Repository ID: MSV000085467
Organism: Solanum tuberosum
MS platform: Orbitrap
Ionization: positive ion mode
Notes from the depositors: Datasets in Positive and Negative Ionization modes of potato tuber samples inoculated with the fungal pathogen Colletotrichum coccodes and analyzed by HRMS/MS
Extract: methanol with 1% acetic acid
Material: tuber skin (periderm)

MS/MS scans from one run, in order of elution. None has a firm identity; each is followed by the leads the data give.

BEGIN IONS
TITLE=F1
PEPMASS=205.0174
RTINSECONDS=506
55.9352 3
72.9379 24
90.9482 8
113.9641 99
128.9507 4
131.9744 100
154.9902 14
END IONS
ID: Reads as inorganic or metal-containing ion.

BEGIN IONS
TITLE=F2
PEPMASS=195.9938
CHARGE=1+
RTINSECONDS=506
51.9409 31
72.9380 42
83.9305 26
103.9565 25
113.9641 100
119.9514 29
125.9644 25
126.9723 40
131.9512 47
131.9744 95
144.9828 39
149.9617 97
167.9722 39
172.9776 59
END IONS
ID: Reads as inorganic or metal-containing ion.

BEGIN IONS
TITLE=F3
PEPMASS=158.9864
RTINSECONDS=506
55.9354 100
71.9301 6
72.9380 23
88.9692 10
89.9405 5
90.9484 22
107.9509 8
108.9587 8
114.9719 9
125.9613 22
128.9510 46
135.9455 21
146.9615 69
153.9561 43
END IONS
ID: Reads as inorganic or metal-containing ion.

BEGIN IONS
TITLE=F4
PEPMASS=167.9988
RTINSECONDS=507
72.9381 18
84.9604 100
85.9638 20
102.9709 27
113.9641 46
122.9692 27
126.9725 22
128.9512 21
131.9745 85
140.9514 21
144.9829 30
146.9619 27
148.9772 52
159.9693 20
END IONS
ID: Reads as inorganic or metal-containing ion.

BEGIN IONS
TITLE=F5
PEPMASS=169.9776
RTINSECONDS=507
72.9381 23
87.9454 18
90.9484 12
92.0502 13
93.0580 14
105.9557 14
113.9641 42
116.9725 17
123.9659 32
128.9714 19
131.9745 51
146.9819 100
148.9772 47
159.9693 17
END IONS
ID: Reads as inorganic or metal-containing ion.

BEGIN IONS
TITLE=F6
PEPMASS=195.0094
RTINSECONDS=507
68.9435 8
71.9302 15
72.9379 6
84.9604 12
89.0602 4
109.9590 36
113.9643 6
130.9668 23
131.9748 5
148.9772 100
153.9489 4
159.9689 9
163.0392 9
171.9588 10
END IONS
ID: Reads as inorganic or metal-containing ion.

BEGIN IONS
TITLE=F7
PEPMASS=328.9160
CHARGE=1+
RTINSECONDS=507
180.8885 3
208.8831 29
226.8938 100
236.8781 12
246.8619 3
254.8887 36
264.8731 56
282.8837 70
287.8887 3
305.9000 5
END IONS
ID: Reads as inorganic or metal-containing ion.

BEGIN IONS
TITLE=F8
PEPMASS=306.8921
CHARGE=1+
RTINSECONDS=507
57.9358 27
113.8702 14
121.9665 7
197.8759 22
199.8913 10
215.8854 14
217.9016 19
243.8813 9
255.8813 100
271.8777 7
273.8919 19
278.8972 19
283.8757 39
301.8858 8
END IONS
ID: Reads as inorganic or metal-containing ion.
